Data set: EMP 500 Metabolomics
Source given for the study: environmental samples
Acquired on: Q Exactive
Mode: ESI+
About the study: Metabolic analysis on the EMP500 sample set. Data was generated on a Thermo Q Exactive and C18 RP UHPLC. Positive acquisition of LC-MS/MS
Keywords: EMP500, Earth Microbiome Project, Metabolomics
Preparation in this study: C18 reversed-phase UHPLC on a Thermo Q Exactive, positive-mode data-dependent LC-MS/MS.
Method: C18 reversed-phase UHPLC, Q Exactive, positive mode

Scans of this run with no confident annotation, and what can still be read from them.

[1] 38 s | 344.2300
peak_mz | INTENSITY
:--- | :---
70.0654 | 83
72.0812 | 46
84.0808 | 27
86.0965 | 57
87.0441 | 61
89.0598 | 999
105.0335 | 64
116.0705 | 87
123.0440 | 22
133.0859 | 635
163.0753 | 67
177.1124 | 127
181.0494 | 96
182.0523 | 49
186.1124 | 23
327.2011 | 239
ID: Low-mass fragments fit 133.0859 C6H13O3+, 116.0705 C5H10NO2+, 89.0598 C4H9O2+, 87.0441 C4H7O2+, 86.0965 C5H12N+, 70.0654 C4H8N+. Possible markers: 133.0859 (polyethylene glycol unit), 89.0598 (polyethylene glycol unit).

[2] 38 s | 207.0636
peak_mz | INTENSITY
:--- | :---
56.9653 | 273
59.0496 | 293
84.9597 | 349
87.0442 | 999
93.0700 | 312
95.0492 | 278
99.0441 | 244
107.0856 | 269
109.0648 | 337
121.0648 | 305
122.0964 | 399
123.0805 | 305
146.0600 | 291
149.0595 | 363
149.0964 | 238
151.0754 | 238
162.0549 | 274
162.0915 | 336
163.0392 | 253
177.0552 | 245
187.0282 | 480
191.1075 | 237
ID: Low-mass fragments fit 123.0805 C8H11O+, 121.0648 C8H9O+, 109.0648 C7H9O+, 107.0856 C8H11+, 99.0441 C5H7O2+, 95.0492 C6H7O+, 93.0700 C7H9+, 87.0442 C4H7O2+, 59.0496 C3H7O+.

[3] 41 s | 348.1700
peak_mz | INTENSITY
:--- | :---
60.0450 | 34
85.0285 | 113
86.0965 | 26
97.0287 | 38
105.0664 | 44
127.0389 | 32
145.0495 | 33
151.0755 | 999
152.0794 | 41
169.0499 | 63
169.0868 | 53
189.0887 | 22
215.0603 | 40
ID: Low-mass fragments fit 169.0499 C8H9O4+, 151.0755 C9H11O2+, 85.0285 C4H5O2+.

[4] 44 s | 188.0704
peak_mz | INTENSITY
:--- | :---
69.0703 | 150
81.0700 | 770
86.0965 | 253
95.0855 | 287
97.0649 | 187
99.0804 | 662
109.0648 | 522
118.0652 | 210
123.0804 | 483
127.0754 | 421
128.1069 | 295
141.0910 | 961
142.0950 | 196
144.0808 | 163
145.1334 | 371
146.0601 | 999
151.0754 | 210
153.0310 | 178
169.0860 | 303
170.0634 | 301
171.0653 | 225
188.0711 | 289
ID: The ion is C11H10NO2+. Some main peaks are unassigned, so the spectrum may be mixed.

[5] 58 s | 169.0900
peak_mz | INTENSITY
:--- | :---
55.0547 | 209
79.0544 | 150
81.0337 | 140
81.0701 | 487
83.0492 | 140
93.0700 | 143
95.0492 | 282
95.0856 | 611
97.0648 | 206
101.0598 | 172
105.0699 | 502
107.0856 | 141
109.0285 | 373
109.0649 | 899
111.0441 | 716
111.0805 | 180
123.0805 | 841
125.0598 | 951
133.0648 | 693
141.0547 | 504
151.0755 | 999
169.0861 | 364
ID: Unassigned.

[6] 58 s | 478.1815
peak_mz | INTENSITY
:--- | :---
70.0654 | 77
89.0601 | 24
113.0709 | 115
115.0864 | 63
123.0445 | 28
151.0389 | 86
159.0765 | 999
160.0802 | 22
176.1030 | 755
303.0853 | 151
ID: Formula candidates: C22H28N3O9+ (94% of fragment height). Top candidate: [M+H]+ of C22H27N3O9. If C22H28N3O9+: assigned ions: 176.1030 C6H14N3O3+, 159.0765 C6H11N2O3+, 151.0389 C8H7O3+, 115.0864 C5H11N2O+, 113.0709 C5H9N2O+, 70.0654 C4H8N+.

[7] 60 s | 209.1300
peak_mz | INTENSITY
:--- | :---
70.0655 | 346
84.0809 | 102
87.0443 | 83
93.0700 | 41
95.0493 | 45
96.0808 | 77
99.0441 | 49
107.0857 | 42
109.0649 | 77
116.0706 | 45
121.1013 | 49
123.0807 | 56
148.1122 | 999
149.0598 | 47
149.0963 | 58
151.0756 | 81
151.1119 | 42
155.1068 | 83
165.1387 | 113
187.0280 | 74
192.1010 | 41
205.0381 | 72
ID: Low-mass fragments fit 165.1387 C10H17N2+, 155.1068 C9H15O2+, 151.0756 C9H11O2+, 149.0963 C10H13O+, 148.1122 C10H14N+, 123.0807 C8H11O+, 109.0649 C7H9O+, 96.0808 C6H10N+, 87.0443 C4H7O2+, 84.0809 C5H10N+, 70.0655 C4H8N+. Possible markers: 70.0655 (proline immonium).

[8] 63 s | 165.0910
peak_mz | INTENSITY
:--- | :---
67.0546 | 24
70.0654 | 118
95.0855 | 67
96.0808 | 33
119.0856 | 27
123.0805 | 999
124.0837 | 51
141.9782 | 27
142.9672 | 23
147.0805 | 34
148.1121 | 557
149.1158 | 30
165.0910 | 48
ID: Precursor loses C2H2O to 123.0805. Low-mass fragments fit 123.0805 C8H11O+, 95.0855 C7H11+, 70.0654 C4H8N+.

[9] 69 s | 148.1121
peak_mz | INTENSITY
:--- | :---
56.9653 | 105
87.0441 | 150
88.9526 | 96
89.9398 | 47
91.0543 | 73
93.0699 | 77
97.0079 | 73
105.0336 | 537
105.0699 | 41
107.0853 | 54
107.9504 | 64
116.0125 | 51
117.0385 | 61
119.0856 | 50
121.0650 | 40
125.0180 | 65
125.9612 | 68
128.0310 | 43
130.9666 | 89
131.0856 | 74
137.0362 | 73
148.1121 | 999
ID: Ion formula probably C10H14N+.

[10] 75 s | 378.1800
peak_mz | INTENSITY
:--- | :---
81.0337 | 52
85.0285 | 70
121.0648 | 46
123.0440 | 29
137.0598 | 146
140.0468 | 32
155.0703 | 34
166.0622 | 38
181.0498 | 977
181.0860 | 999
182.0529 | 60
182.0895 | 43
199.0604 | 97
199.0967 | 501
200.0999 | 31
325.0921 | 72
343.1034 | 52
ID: Low-mass fragments fit 137.0598 C8H9O2+, 85.0285 C4H5O2+, 81.0337 C5H5O+.

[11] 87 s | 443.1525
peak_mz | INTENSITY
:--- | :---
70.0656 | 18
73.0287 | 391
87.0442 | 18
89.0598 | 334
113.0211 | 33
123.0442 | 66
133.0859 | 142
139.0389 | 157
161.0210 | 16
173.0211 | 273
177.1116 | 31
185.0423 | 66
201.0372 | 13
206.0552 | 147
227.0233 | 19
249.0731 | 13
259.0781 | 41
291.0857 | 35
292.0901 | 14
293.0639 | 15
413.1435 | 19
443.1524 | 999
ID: Ion formula probably C19H24N4NaO7+. Another ion of the same compound would help confirm this. (p = 0.52).
Assigned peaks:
  m/z 70.0656 C4H8N+
  m/z 73.0287 C3H5O2+
  m/z 87.0442 C4H7O2+
  m/z 89.0598 C4H9O2+
  m/z 113.0211 C3H6NaO3+
  m/z 123.0442 C7H7O2+
  m/z 133.0859 C6H13O3+
  m/z 139.0389 C7H7O3+
  m/z 161.0210 C7H6NaO3+
  m/z 173.0211 C8H6NaO3+
  m/z 185.0423 C6H10NaO5+
  m/z 206.0552 C9H8N3O3+
  m/z 259.0781 C9H16NaO7+ (loss of C10H8N4)
  m/z 413.1435 C18H22N4NaO6+ (loss of CH2O)
  m/z 443.1524 precursor

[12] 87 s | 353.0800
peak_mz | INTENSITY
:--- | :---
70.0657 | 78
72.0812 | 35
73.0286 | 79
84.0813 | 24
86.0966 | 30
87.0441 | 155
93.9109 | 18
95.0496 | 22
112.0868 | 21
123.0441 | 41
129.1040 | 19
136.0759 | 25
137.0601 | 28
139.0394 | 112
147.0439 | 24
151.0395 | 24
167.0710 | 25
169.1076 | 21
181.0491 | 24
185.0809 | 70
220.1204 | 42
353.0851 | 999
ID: Formula candidates: C15H17N2O6S+ (85% of fragment height). Top candidate: [M+H]+ of C15H16N2O6S. If C15H17N2O6S+: peaks explained: 185.0809 C9H13O4+, 181.0491 C9H9O4+, 167.0710 C9H11O3+, 151.0395 C8H7O3+, 147.0439 C9H7O2+, 139.0394 C7H7O3+, 137.0601 C8H9O2+, 136.0759 C8H10NO+, 123.0441 C7H7O2+, 95.0496 C6H7O+, 87.0441 C4H7O2+, 86.0966 C5H12N+, 84.0813 C5H10N+, 73.0286 C3H5O2+, 72.0812 C4H10N+, 70.0657 C4H8N+.

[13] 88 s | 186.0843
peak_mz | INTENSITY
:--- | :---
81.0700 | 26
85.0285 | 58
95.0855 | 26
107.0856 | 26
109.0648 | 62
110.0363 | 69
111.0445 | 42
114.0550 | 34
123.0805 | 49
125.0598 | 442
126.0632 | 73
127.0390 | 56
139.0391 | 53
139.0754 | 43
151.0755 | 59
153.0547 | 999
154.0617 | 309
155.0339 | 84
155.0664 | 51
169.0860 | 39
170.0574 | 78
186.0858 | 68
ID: Likely 3,4,5-Trimethoxyphenol, COc1cc(O)cc(OC)c1OC or a close isomer (C9H12O4, [M+H]+). What was isolated is the M+1 isotope of that ion. (p = 0.76)

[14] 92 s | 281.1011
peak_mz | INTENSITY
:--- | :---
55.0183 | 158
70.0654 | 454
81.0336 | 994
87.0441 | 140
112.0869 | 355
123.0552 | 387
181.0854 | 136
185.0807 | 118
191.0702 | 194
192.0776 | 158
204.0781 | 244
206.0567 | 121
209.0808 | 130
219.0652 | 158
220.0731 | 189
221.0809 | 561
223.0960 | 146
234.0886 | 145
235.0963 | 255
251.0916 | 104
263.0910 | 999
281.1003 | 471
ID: Precursor loses H2O to 263.0910, CH2O to 251.0916, CH2O2 to 235.0963, C2H4O2 to 221.0809. Low-mass fragments fit 123.0552 C6H7N2O+, 112.0869 C5H10N3+, 87.0441 C4H7O2+, 81.0336 C5H5O+, 70.0654 C4H8N+, 55.0183 C3H3O+. Possible markers: 70.0654 (proline immonium).

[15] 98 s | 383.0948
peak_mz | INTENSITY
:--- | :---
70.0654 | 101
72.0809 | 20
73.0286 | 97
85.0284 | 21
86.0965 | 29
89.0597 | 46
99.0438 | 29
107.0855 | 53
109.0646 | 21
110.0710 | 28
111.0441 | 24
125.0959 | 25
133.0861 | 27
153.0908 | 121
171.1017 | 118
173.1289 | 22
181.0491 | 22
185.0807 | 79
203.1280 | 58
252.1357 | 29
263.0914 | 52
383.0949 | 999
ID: Low-mass fragments fit 173.1289 C8H17N2O2+, 171.1017 C9H15O3+, 133.0861 C6H13O3+, 125.0959 C8H13O+, 111.0441 C6H7O2+, 110.0710 C5H8N3+, 109.0646 C7H9O+, 107.0855 C8H11+, 99.0438 C5H7O2+, 89.0597 C4H9O2+, 86.0965 C5H12N+, 85.0284 C4H5O2+, 73.0286 C3H5O2+, 72.0809 C4H10N+, 70.0654 C4H8N+. Possible markers: 133.0861 (polyethylene glycol unit), 110.0710 (histidine immonium), 89.0597 (polyethylene glycol unit).

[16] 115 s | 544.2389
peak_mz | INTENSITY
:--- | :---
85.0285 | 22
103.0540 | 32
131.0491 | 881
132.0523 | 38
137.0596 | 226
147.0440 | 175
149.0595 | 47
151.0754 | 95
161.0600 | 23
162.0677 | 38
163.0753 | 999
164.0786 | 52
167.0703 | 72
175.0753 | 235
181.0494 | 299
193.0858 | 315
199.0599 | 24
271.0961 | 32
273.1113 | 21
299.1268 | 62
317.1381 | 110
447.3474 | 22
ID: Ion formula probably C25H38NO12+. Another ion of the same compound would help confirm this. (p = 0.88).
Assigned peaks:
  m/z 131.0491 C9H7O+
  m/z 137.0596 C8H9O2+
  m/z 147.0440 C9H7O2+
  m/z 149.0595 C9H9O2+
  m/z 151.0754 C9H11O2+
  m/z 163.0753 C10H11O2+
  m/z 167.0703 C9H11O3+
  m/z 175.0753 C11H11O2+
  m/z 181.0494 C9H9O4+
  m/z 193.0858 C11H13O3+
  m/z 299.1268 C18H19O4+
  m/z 317.1381 C18H21O5+

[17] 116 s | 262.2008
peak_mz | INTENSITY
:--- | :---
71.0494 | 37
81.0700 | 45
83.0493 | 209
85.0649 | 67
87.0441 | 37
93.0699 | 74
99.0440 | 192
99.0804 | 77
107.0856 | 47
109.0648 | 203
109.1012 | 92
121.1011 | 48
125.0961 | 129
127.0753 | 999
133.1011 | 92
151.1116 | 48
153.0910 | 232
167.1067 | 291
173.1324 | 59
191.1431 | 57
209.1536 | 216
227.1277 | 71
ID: Likely formula C13H24O4 ([M+NH4]+, ion C13H28NO4+). (p = 0.87).
Assigned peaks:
  m/z 81.0700 C6H9+ (loss of C7H19NO4)
  m/z 83.0493 C5H7O+ (loss of C8H21NO3)
  m/z 85.0649 C5H9O+ (loss of C8H19NO3)
  m/z 93.0699 C7H9+ (loss of C6H19NO4)
  m/z 99.0440 C5H7O2+ (loss of C8H21NO2)
  m/z 99.0804 C6H11O+ (loss of C7H17NO3)
  m/z 107.0856 C8H11+ (loss of C5H17NO4)
  m/z 109.0648 C7H9O+ (loss of C6H19NO3)
  m/z 109.1012 C8H13+ (loss of C5H15NO4)
  m/z 121.1011 C9H13+ (loss of C4H15NO4)
  m/z 125.0961 C8H13O+ (loss of C5H15NO3)
  m/z 127.0753 C7H11O2+ (loss of C6H17NO2)
  m/z 133.1011 C10H13+ (loss of C3H15NO4)
  m/z 151.1116 C10H15O+ (loss of C3H13NO3)
  m/z 167.1067 C10H15O2+ (loss of C3H13NO2)
  m/z 173.1324 C13H17+ (loss of H11NO4)
  m/z 191.1431 C13H19O+ (loss of H9NO3)
  m/z 209.1536 C13H21O2+ (loss of 2 H2O + NH3)

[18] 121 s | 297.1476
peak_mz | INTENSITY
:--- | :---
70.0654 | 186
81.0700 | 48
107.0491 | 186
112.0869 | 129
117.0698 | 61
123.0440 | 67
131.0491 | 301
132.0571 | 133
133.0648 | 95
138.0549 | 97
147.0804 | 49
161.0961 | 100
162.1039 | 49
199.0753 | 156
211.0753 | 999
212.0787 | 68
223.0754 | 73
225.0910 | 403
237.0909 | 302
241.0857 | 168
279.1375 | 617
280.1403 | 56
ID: Formula candidates: C14H22ClN4O+ (94% of fragment height). Precursor loses H2O to 279.1375, C4H8 to 241.0857. Low-mass fragments fit 123.0440 C7H7O2+, 117.0698 C9H9+, 112.0869 C5H10N3+, 107.0491 C7H7O+, 70.0654 C4H8N+. Possible markers: 70.0654 (proline immonium).

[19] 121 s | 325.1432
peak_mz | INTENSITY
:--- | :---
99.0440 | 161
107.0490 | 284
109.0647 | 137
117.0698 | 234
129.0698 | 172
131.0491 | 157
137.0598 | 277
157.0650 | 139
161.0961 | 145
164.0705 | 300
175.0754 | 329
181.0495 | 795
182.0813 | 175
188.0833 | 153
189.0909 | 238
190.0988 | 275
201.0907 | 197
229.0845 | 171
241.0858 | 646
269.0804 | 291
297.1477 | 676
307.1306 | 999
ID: Precursor loses CO to 297.1477, C4H8 to 269.0804. Low-mass fragments fit 137.0598 C8H9O2+, 129.0698 C10H9+, 117.0698 C9H9+, 109.0647 C7H9O+, 107.0490 C7H7O+, 99.0440 C5H7O2+.

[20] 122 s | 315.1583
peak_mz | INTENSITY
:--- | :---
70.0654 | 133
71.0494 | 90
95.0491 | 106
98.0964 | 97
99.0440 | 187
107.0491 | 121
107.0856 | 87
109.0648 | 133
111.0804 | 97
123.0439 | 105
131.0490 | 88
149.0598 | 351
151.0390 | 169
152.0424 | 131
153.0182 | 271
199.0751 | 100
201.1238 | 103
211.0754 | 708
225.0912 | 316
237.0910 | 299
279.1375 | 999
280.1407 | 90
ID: Precursor loses 2 H2O to 279.1375. Low-mass fragments fit 123.0439 C7H7O2+, 111.0804 C7H11O+, 109.0648 C7H9O+, 107.0856 C8H11+, 107.0491 C7H7O+, 99.0440 C5H7O2+, 98.0964 C6H12N+, 95.0491 C6H7O+, 71.0494 C4H7O+, 70.0654 C4H8N+.

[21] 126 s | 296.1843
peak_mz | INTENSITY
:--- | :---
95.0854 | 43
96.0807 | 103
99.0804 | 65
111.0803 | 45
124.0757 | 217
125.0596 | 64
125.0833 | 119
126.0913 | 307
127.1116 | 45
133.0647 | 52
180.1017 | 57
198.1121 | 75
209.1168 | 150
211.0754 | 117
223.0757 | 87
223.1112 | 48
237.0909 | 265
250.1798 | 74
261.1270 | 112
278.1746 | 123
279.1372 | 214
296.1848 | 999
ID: Ion formula probably C16H26NO4+. This scan alone may not settle the call. (p = 0.84).
Assigned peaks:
  m/z 95.0854 C7H11+
  m/z 96.0807 C6H10N+
  m/z 99.0804 C6H11O+ (loss of C10H15NO3)
  m/z 111.0803 C7H11O+ (loss of C9H15NO3)
  m/z 124.0757 C7H10NO+ (loss of C9H16O3)
  m/z 125.0596 C7H9O2+ (loss of C9H17NO2)
  m/z 126.0913 C7H12NO+ (loss of C9H14O3)
  m/z 127.1116 C8H15O+ (loss of C8H11NO3)
  m/z 133.0647 C9H9O+ (loss of C7H17NO3)
  m/z 180.1017 C10H14NO2+ (loss of C6H12O2)
  m/z 198.1121 C10H16NO3+ (loss of C6H10O)
  m/z 209.1168 C12H17O3+ (loss of C4H9NO)
  m/z 250.1798 C15H24NO2+ (loss of CH2O2)
  m/z 278.1746 C16H24NO3+ (loss of H2O)
  m/z 296.1848 precursor

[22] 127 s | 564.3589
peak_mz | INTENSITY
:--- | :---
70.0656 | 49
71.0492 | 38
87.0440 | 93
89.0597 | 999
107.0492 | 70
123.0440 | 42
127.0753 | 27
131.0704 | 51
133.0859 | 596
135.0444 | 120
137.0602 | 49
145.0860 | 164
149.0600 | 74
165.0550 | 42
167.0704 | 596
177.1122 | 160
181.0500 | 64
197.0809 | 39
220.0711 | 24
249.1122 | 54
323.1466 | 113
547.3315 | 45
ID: Tentatively dodecaethylene glycol, OCCOCCOCCOCCOCCOCCOCCOCCOCCOCCOCCOCCO (C24H50O13, [M+NH4]+). (p = 0.61).
Assigned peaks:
  m/z 87.0440 C4H7O2+
  m/z 89.0597 C4H9O2+
  m/z 107.0492 C7H7O+
  m/z 123.0440 C7H7O2+
  m/z 131.0704 C6H11O3+
  m/z 133.0859 C6H13O3+
  m/z 135.0444 C8H7O2+
  m/z 137.0602 C8H9O2+
  m/z 145.0860 C7H13O3+
  m/z 149.0600 C9H9O2+
  m/z 165.0550 C9H9O3+
  m/z 167.0704 C9H11O3+
  m/z 177.1122 C8H17O4+
  m/z 181.0500 C9H9O4+
  m/z 249.1122 C14H17O4+
  m/z 547.3315 C24H51O13+ (loss of NH3)
Candidates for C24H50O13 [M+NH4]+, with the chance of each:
  dodecaethylene glycol, OCCOCCOCCOCCOCCOCCOCCOCCOCCOCCOCCOCCO, p=0.61
  something else, p=0.39
